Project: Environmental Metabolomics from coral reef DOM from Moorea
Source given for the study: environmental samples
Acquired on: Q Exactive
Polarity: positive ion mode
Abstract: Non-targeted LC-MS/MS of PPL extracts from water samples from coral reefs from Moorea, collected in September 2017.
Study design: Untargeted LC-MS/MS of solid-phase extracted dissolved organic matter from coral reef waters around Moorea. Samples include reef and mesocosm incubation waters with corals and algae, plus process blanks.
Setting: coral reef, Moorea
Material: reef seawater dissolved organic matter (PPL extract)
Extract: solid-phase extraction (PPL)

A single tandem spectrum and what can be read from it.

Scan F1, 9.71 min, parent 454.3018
# ++++ (50-100%)
211.169 [C13H23O2+] 171.138 [C10H19O2+] 139.112 [C9H15O+] 117.055 [C5H9O3+] 89.060 [C4H9O2+]
# +++ (15-50%)
239.149 [C10H23O6+] 199.169 [C12H23O2+] 183.138 [C11H19O2+] 167.143 [C11H19O+] 149.133 [C11H17+] 133.086 [C6H13O3+] 121.101 [C9H13+] 99.044 [C5H7O2+] 83.086 [C6H11+]
# ++ (4-15%)
405.282 405.190 107.086 [C8H11+] 97.101 [C7H13+] 97.065 [C6H9O+] 95.086 [C7H11+] 93.070 [C7H9+] 81.070 [C6H9+]
Call: Likely formula C21H40O9 ([M+NH4]+, ion C21H44NO9+). Estimated probability 0.80.
